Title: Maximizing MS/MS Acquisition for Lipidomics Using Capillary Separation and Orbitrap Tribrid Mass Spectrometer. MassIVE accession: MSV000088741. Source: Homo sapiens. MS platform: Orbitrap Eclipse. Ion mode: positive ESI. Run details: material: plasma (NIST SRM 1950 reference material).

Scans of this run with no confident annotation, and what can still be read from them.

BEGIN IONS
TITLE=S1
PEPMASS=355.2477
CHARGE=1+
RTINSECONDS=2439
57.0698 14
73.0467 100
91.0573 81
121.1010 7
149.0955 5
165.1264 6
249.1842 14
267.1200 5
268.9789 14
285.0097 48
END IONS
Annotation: Reads as siloxane background ion.

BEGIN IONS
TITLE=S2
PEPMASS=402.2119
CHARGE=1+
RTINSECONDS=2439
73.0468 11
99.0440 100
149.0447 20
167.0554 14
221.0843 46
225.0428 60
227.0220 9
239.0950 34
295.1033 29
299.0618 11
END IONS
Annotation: Reads as siloxane background ion.

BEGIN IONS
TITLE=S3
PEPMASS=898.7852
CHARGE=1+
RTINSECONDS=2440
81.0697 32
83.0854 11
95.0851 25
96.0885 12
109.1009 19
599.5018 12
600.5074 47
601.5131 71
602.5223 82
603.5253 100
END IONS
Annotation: Fragment formulas: 95.0851 C7H11+, 81.0697 C6H9+. Composition C57H104NO6+; not identified further.

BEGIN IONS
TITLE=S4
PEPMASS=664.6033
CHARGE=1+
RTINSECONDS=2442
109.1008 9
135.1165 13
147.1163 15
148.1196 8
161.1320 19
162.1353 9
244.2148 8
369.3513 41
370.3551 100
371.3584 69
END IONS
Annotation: Peaks explained: 369.3513 C27H45+, 161.1320 C12H17+, 147.1163 C11H15+. Composition C45H78NO2+; not identified further. Some main peaks are unassigned, so the spectrum may be mixed.

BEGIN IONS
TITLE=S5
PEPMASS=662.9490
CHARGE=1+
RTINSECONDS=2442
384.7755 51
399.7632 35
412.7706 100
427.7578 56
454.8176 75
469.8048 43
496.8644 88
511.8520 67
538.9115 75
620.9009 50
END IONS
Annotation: Reads as inorganic or metal-containing ion.

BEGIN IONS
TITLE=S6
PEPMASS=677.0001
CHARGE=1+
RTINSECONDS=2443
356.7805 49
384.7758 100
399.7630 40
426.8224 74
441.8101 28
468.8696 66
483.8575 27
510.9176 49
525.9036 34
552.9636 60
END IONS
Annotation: Reads as inorganic or metal-containing ion.

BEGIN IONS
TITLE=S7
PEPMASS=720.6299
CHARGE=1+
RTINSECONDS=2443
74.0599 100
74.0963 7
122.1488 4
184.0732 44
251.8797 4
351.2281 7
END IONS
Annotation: Low-mass fragments fit 74.0963 C4H12N+, 74.0599 C3H8NO+.

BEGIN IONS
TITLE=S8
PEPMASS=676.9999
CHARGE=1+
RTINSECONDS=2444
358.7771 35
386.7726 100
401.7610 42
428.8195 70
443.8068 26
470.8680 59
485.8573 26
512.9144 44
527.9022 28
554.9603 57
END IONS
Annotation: Reads as inorganic or metal-containing ion.

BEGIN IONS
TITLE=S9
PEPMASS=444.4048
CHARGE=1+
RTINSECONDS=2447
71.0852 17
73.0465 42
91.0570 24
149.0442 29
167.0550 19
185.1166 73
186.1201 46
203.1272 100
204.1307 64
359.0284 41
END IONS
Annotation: Assigned ions: 203.1272 C10H19O4+, 185.1166 C10H17O3+, 71.0852 C5H11+. C26H54NO4+; most likely C26H50O4 as [M+NH4]+. No structure assigned. Some main peaks are unassigned, so the spectrum may be mixed.

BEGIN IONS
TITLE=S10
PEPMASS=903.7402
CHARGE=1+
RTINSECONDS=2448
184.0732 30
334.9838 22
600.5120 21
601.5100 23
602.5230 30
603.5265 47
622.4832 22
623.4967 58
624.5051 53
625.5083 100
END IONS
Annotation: Composition C57H100NaO6+; not identified further. This scan alone may not settle the call.

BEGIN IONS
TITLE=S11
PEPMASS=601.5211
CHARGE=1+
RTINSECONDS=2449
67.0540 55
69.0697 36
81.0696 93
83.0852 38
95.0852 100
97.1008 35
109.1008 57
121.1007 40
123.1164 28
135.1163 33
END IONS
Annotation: Assigned ions: 109.1008 C8H13+, 95.0852 C7H11+, 81.0696 C6H9+, 67.0540 C5H7+. C39H69O4+; most likely C39H70O5 as [M+H-H2O]+. No structure assigned.

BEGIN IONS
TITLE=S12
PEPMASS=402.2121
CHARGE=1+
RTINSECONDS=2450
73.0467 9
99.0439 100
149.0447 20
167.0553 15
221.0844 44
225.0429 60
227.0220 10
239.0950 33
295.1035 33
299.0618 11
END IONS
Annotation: Reads as siloxane background ion.

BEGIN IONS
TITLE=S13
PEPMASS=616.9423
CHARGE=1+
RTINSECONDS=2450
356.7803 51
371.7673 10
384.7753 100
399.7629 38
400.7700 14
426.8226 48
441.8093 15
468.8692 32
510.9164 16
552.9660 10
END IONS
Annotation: Reads as inorganic or metal-containing ion.

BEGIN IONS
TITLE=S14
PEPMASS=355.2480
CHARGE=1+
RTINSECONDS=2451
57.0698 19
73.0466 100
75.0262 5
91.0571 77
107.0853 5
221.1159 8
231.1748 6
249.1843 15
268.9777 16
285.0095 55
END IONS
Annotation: Reads as siloxane background ion.

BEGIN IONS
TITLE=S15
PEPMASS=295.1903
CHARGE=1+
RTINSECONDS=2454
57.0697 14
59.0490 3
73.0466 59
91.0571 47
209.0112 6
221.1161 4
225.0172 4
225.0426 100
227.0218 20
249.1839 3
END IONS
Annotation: Reads as siloxane background ion.
